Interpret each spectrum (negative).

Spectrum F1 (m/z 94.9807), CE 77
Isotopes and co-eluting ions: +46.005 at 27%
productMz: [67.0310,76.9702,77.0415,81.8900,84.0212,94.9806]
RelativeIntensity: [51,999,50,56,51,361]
assignment: [null,"CHO2S- (H2O lost)",null,null,null,"CH3O3S- precursor"]
Call: The ion is CH3O3S-. A better scan would help confirm this. (p = 0.98). Eluted at 1047 s.
Ranked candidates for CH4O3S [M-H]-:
- Methanesulfonic acid, CS(=O)(=O)O 22%
- C=S(=O)(O)O 5%
- hydroxymethanesulfinic acid, O=S(O)CO 3%
- not listed 70%

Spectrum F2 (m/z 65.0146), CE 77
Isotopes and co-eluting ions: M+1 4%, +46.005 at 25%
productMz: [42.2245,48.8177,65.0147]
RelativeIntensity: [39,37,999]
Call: Ion formula probably C3HN2-. A better scan would help confirm this. Eluted at 1045 s.

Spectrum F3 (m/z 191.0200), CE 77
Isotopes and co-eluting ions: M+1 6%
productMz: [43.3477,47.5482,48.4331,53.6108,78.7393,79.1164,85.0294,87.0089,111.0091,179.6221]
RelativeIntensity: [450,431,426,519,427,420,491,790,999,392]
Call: [M-H]- of C6H8O7; probably Citric acid, O=C(O)CC(O)(CC(=O)O)C(=O)O or a near isomer. Much of the strong signal is not assigned to this ion. Eluted at 1044 s.

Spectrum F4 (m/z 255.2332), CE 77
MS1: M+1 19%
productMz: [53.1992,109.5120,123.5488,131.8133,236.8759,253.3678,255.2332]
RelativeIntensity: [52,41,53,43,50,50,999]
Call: Ion formula probably C16H31O2-. A better scan would help confirm this. Eluted at 1046 s.

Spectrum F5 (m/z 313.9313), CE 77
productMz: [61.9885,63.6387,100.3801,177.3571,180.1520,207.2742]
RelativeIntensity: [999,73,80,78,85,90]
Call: Reads as inorganic or metal-containing ion. A better scan would help confirm this. (p = 0.78). Eluted at 1045 s.

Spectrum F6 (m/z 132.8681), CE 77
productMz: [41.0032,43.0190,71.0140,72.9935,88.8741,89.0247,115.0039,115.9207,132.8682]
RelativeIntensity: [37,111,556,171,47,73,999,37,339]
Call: Unassigned. The spectrum may be mixed. Eluted at 1048 s.

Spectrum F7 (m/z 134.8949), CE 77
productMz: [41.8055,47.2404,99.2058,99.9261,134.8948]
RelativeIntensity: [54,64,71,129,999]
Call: Reads as inorganic or metal-containing ion. A better scan would help confirm this. (p = 0.78). Eluted at 1045 s.

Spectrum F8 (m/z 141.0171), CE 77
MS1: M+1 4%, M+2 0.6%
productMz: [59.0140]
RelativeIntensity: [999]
assignment: ["C2H3O2- (C2H3NaO2 lost)"]
Call: Ion formula probably C4H6NaO4-. Another ion of the same compound would help confirm this. (p = 0.84). Eluted at 1044 s.

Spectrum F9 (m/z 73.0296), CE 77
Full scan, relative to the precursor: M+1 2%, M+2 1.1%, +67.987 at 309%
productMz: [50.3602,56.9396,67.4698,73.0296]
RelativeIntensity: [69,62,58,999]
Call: Ion formula probably C3H5O2-. A better scan would help confirm this. Eluted at 1046 s.

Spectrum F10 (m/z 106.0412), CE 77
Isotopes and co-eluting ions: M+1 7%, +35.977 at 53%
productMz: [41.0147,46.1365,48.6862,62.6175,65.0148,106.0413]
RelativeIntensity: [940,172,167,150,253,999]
assignment: [null,null,null,null,"C3HN2- (C2H3N lost)","C5H4N3- precursor"]
Call: Likely formula C5H5N3 ([M-H]-, ion C5H4N3-). (p = 0.90). Eluted at 1046 s.
Ranked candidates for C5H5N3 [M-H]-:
- 5-ethynyl-1H-imidazol-2-amine, C#Cc1cnc(N)[nH]1 10%
- CC(CC#N)=NC#N (in silico) 4%
- not listed 86%

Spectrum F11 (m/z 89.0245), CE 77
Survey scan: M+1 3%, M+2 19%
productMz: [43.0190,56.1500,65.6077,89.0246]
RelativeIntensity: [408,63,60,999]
assignment: ["C2H3O- (CH2O2 lost)",null,null,"C3H5O3- precursor"]
Call: The ion is C3H5O3-. A better scan would help confirm this. (p = 0.98). Eluted at 1044 s.

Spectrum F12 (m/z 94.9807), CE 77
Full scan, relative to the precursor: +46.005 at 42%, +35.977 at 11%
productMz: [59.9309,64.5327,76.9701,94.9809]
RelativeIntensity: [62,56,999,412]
assignment: [null,null,"CHO2S- (H2O lost)","CH3O3S- precursor"]
Call: Likely formula CH4O3S ([M-H]-, ion CH3O3S-). A better scan would help confirm this. (p = 0.78). Eluted at 1043 s.
Ranked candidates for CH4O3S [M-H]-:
- Methanesulfonic acid, CS(=O)(=O)O 29%
- C=S(=O)(O)O 5%
- hydroxymethanesulfinic acid, O=S(O)CO 3%
- not listed 63%

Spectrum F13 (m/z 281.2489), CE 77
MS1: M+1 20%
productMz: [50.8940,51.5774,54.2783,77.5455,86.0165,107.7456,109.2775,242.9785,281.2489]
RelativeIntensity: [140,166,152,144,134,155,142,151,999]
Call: The ion is C18H33O2-. A better scan would help confirm this. Eluted at 1048 s.

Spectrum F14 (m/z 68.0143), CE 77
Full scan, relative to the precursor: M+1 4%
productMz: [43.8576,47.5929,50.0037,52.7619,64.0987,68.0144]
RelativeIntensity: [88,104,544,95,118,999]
assignment: [null,null,"C3N- (H2O lost)",null,null,"C3H2NO- precursor"]
Call: Likely formula C3H3NO ([M-H]-, ion C3H2NO-). A better scan would help confirm this. (p = 0.91). Eluted at 1047 s.
Ranked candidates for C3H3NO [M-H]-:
- 2-aminocycloprop-2-en-1-one, Nc1cc1=O 12%
- Propiolamide, C#CC(N)=O 7%
- 3-oxopropanenitrile, N#CCC=O 4%
- Acetyl cyanide, CC(=O)C#N 3%
- not listed 74%

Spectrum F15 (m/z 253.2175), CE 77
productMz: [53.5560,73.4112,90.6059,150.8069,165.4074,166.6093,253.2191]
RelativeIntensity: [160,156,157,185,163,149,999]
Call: The ion is C16H29O2-. A better scan would help confirm this. The spectrum may be mixed. Eluted at 1048 s.

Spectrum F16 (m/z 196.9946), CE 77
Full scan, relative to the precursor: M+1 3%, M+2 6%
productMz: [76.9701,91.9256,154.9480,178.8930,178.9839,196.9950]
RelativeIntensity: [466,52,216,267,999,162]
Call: Reads as inorganic or metal-containing ion. (p = 0.80). Eluted at 1046 s.

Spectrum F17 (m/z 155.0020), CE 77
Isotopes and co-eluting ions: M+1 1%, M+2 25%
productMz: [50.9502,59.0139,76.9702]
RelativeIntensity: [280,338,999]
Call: Reads as inorganic or metal-containing ion. (p = 0.80). Eluted at 1044 s.

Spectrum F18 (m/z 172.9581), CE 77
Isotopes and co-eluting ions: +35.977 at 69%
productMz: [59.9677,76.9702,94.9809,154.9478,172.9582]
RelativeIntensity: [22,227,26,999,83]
assignment: [null,"CHO2S- (CH4O3S lost)",null,"C2H3O4S2- (H2O lost)","C2H5O5S2- precursor"]
Call: Ion formula probably C2H5O5S2-. Another ion of the same compound would help confirm this. (p = 0.87). Eluted at 1045 s.

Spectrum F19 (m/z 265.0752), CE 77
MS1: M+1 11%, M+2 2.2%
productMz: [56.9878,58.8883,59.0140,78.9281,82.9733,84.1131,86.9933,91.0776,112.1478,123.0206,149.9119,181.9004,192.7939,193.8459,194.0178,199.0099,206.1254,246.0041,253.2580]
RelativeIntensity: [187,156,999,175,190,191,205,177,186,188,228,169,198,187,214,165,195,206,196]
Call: Ion formula probably C10H17O6S-. A better scan would help confirm this. Much of the strong signal is not assigned to this ion. Eluted at 1046 s.

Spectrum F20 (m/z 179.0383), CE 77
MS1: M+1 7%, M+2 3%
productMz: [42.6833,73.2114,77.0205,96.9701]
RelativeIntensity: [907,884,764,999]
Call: Ion formula probably C6H11O4S-. A better scan would help confirm this. Much of the strong signal is not assigned to this ion. Eluted at 1043 s.

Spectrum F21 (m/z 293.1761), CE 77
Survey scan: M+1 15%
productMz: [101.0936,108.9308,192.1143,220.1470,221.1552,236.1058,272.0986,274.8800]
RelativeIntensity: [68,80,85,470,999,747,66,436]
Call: Candidate ion formulas, none certain: C17H25O4- (59% of fragment height). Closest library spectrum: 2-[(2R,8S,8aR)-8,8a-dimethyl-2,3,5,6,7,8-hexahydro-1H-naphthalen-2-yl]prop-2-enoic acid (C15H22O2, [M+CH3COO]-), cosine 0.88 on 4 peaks; too weak to name it. Eluted at 1044 s.

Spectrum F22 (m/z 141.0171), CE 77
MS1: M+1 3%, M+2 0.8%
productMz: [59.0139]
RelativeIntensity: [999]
assignment: ["C2H3O2- (C2H3NaO2 lost)"]
Call: Ion formula probably C4H6NaO4-. Another ion of the same compound would help confirm this. (p = 0.87). Eluted at 1047 s.

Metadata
Organism or sample type: Escherichia coli
Instrument: Thermo Orbitrap Exploris 240
Dose: 4x MIC
Time: 4 h
Material: bacterial cell pellet
Strain: clinical isolate
Title: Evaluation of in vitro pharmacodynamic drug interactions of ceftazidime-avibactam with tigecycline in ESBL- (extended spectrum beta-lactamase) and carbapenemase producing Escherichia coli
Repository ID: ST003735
